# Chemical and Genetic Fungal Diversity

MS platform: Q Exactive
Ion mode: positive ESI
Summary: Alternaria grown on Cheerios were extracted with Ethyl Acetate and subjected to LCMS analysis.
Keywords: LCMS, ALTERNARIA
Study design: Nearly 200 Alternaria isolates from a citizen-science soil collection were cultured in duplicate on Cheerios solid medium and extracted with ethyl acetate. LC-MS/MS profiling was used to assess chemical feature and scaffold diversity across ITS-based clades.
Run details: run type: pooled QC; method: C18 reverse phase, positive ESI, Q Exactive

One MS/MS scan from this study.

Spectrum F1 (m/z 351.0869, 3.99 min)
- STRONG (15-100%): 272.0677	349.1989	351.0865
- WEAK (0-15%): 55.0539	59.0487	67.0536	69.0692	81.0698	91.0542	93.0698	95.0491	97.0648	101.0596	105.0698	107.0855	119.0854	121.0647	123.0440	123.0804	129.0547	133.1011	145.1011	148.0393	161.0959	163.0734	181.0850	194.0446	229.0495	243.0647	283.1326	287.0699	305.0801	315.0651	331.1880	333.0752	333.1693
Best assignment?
C20H15O6+; most likely C20H14O6 as [M+H]+. No structure assigned. A better scan would help confirm this. Confidence 0.70.
Peak assignments: m/z 351.0865 C20H15O6+ precursor; m/z 333.0752 C20H13O5+ (loss of H2O); m/z 315.0651 C20H11O4+ (loss of 2 H2O); m/z 305.0801 C19H13O4+ (loss of CH2O2); m/z 287.0699 C19H11O3+ (loss of CH2O2 + H2O); m/z 272.0677 C15H12O5+•; m/z 243.0647 C14H11O4+ (loss of C6H4O2); m/z 229.0495 C13H9O4+ (loss of C7H6O2); m/z 123.0440 C7H7O2+; m/z 121.0647 C8H9O+; m/z 105.0698 C8H9+; m/z 95.0491 C6H7O+; m/z 91.0542 C7H7+; m/z 67.0536 C5H7+; m/z 55.0539 C4H7+
Chance of each structure for C20H14O6 [M+H]+: Stemphyltoxin II, O=C1CCC2(O)c3c(ccc(O)c31)-c1ccc(O)c3c1C2C1OC1C3=O 12%; Alteichin, O=C1CC(O)C2c3c(ccc(O)c31)-c1ccc(O)c3c1C2(O)C=CC3=O 9%; O=C1CCc2c3c4c(c(O)ccc4c4ccc(O)c1c24)C(=O)C(O)C3O 5%; not listed 74%
